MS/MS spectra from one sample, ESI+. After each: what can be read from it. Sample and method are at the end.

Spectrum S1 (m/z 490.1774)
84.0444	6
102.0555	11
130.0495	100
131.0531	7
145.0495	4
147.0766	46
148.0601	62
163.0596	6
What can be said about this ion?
Likely magnesium adduct ion: MgC17H30N4O11+. RT 0.4 min.

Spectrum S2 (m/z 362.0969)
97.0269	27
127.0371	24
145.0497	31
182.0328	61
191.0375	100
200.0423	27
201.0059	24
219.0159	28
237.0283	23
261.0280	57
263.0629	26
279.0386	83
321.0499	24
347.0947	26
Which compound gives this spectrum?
Precursor loses C6H12O6 to 182.0328. RT 0.4 min.

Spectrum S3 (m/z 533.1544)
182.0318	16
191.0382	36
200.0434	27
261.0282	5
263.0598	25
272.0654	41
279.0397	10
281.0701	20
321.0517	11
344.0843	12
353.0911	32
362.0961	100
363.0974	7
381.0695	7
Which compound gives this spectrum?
Precursor loses C6H12O6 to 353.0911. Ranked ion formulas (unconfirmed): C20H29N4O11S+, score 0.15. RT 0.4 min.

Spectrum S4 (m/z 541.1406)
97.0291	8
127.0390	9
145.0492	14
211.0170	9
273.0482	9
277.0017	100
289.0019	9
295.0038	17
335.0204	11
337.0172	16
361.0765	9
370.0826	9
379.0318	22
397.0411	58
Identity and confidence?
Fragments with one fitting formula: 127.0390 C6H7O3+, 97.0291 C5H5O2+. RT 0.5 min.

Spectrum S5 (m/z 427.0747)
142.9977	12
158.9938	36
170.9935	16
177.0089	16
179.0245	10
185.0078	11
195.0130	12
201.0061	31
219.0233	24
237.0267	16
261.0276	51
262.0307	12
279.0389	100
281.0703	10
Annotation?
Fragments with one fitting formula: 142.9977 C5H3O5+. Ranked ion formulas (unconfirmed): C16H19N4O6S2+, score 0.13. RT 0.7 min.

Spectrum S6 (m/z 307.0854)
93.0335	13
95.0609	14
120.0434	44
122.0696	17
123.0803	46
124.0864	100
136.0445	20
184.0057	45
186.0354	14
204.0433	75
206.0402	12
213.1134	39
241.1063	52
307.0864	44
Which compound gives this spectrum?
Tentatively Cc1cc(C)nc(NS(=O)(=O)c2ccc(NC=O)cc2)n1 (C13H14N4O3S, [M+H]+). Class: Benzene and substituted derivatives. RT 2.6 min.
Structure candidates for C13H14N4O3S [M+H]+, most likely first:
- 70% Cc1cc(C)nc(NS(=O)(=O)c2ccc(NC=O)cc2)n1
- 30% other
Peak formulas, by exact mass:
- 93.0335 = C6H5O+
- 95.0609 = C5H7N2+
- 123.0803 = C8H11O+
- 124.0864 = C6H10N3+
- 184.0057 = C7H6NO3S+
- 186.0354 = C8H10O3S+•
- 204.0433 = C6H10N3O3S+
- 206.0402 = C11H10O2S+•
- 213.1134 = C12H13N4+
- 307.0864 = C13H15N4O3S+ precursor

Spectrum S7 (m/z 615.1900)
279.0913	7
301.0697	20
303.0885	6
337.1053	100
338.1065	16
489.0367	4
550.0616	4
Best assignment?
No confident match or formula. RT 2.6 min.

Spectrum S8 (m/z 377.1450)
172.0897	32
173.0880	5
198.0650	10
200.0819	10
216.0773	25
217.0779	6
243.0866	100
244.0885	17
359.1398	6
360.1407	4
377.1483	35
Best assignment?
Tentatively Riboflavin, Cc1cc2nc3c(=O)[nH]c(=O)nc-3n(CC(O)C(O)C(O)CO)c2cc1C (C17H20N4O6, [M+H]+). Class: Pteridines and derivatives. A better scan would help confirm this. RT 2.8 min.
Structure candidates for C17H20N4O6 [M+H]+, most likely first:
- 54% Riboflavin, Cc1cc2nc3c(=O)[nH]c(=O)nc-3n(CC(O)C(O)C(O)CO)c2cc1C
- 7% Cc1ccc2c(nc3c(=O)[nH]c(=O)nc-3n2CC(O)C(O)C(O)CO)c1C
- 39% other
Peak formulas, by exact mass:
- 200.0819 = C11H10N3O+
- 216.0773 = C11H10N3O2+
- 377.1483 = C17H21N4O6+ precursor

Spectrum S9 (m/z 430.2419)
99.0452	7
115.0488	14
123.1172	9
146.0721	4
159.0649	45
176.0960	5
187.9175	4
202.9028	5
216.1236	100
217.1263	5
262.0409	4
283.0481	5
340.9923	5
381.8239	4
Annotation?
Best ion formula, uncertain: C21H36NO8+. A better scan would help confirm this. RT 3.4 min.
Peak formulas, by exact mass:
- 123.1172 = C9H15+
- 159.0649 = C7H11O4+
- 216.1236 = C10H18NO4+

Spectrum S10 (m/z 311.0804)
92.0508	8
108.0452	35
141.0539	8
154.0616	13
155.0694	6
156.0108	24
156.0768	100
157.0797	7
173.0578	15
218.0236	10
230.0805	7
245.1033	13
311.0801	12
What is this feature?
[M+H]+ of C12H14N4O4S, probably Sulfadimethoxine, COc1cc(NS(=O)(=O)c2ccc(N)cc2)nc(OC)n1. Class: Benzene and substituted derivatives. RT 3.9 min.
Structure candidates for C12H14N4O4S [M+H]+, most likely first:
- 79% Sulfadimethoxine, COc1cc(NS(=O)(=O)c2ccc(N)cc2)nc(OC)n1
- 9% sulphamoprine, COc1cc(OC)nc(NS(=O)(=O)c2ccc(N)cc2)n1
- 5% Sulfadoxine, COc1ncnc(NS(=O)(=O)c2ccc(N)cc2)c1OC
- 7% other
Peak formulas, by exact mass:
- 108.0452 = C6H6NO+
- 141.0539 = C7H9O3+
- 154.0616 = C6H8N3O2+ from *Nc1cc(OC)nc(OC)n1
- 155.0694 = C8H11O3+
- 156.0108 = C6H6NO2S+ from *S(=O)(=O)c1ccc(N)cc1
- 156.0768 = C6H10N3O2+ from *Nc1cc(OC)nc(OC)n1
- 173.0578 = C9H7N3O+•
- 218.0236 = C6H8N3O4S+ from *S(=O)(=O)Nc1cc(OC)nc(OC)n1
- 245.1033 = C12H13N4O2+
- 311.0801 = C12H15N4O4S+ precursor

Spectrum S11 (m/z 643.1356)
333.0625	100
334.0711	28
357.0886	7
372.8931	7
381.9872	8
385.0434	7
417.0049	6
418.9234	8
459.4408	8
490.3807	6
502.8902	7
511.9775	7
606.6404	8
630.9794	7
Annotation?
Ion formula C24H28N8NaO8S2+; adduct and structure open. A better scan would help confirm this. RT 3.9 min.

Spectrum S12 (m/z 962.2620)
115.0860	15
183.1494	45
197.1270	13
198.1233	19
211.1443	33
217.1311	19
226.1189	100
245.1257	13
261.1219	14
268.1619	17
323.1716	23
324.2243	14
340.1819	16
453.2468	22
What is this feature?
Fragments with one fitting formula: 115.0860 C5H11N2O+. RT 5.0 min.

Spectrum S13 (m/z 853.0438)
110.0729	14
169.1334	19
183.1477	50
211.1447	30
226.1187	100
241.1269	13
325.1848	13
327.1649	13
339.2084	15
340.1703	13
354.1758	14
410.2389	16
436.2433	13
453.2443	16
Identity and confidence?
Not annotated. RT 5.0 min.

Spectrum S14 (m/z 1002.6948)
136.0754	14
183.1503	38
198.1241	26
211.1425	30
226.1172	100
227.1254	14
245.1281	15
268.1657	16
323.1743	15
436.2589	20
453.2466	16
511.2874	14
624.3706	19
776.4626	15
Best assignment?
No confident match or formula. RT 5.0 min.

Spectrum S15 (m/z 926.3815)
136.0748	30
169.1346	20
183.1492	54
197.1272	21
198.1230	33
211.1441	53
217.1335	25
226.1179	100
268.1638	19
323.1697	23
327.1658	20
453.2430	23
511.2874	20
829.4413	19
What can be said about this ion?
Not annotated. RT 5.1 min.

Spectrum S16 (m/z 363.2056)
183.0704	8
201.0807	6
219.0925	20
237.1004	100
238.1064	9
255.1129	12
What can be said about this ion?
Ranked ion formulas (unconfirmed): C15H31N4O4S+, score 0.29. RT 5.1 min.

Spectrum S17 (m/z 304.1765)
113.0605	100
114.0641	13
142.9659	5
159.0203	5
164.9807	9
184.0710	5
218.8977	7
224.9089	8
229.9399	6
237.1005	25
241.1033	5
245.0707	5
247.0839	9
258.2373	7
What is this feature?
C14H26NO6+; most likely C14H22O6 as [M+NH4]+. No structure assigned. A better scan would help confirm this. RT 5.1 min.
Structure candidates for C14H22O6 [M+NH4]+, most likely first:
- 45% C=C(C)C(=O)OCCOCCOCCOC(=O)C(=C)C
- 55% other
Peak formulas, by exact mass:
- 113.0605 = C6H9O2+

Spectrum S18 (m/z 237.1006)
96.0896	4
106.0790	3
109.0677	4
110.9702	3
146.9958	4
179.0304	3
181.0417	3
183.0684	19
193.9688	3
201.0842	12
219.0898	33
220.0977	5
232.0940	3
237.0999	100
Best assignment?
Precursor loses H2O to 219.0898, 3 H2O to 183.0684. RT 5.2 min.

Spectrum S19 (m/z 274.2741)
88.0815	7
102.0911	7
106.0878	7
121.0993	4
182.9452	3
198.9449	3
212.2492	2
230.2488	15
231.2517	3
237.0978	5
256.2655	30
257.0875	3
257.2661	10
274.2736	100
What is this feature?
Best ion formula, uncertain: C16H36NO2+. RT 5.3 min.

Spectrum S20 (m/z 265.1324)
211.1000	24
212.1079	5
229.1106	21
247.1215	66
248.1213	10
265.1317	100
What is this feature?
Precursor loses H2O to 247.1215, 2 H2O to 229.1106, 3 H2O to 211.1000. RT 6.1 min.

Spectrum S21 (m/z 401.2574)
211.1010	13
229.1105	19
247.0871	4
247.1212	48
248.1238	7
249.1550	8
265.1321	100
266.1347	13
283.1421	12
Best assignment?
Ranked ion formulas (unconfirmed): C19H37N4O3S+, score 0.22. RT 6.1 min.

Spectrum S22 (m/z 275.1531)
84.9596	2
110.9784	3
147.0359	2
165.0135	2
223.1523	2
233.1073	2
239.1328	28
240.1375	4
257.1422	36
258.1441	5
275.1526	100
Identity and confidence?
Precursor loses H2O to 257.1422, 2 H2O to 239.1328. RT 7.0 min.

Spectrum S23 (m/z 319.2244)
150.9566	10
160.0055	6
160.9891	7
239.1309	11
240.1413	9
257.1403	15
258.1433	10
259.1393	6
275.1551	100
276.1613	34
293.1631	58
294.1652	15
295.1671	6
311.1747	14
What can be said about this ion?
Ion formula C18H32NaO3+; adduct and structure open. Another ion of the same compound would help confirm this. Some main peaks are unassigned, so the spectrum may be mixed. RT 7.0 min.

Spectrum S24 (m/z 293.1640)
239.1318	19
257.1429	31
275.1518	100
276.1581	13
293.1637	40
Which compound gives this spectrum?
Precursor loses 2 H2O to 257.1429, 3 H2O to 239.1318. RT 7.0 min.

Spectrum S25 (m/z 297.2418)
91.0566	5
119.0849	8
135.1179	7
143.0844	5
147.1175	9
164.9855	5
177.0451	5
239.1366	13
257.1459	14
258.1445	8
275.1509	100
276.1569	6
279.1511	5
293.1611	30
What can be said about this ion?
Best ion formula, uncertain: C18H33O3+. A better scan would help confirm this. Some main peaks are unassigned, so the spectrum may be mixed. RT 7.0 min.

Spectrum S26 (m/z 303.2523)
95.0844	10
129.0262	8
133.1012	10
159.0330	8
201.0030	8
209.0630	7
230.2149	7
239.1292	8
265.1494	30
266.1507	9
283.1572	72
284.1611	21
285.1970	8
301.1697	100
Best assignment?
Ion formula C17H35O4+; adduct and structure open. A better scan would help confirm this. Some main peaks are unassigned, so the spectrum may be mixed. RT 7.2 min.

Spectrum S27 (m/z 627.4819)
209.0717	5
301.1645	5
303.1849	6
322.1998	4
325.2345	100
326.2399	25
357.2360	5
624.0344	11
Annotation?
Best ion formula, uncertain: C34H68NaO8+. A better scan would help confirm this. RT 7.2 min.
Peak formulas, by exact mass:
- 301.1645 = C15H25O6+
- 325.2345 = C17H34NaO4+

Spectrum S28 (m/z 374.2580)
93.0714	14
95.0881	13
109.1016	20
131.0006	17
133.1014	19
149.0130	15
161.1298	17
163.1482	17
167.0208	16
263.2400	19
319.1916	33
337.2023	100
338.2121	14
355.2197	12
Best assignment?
Fragments with one fitting formula: 163.1482 C12H19+, 133.1014 C10H13+, 109.1016 C8H13+. RT 7.7 min.

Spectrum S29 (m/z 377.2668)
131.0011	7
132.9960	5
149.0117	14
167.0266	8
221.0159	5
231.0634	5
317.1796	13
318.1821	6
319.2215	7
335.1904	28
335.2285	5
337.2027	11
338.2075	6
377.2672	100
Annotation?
Ion formula C21H38NaO4+; adduct and structure open. Another ion of the same compound would help confirm this. RT 7.7 min.

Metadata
Organism or sample type: Homo sapiens
Instrument: maXis
Sample: extract: methanol-water (4:1); material: breast milk; method: positive ESI, C18 RP-UPLC, maXis Impact, 10 uL injection; clinical group: healthy
Repository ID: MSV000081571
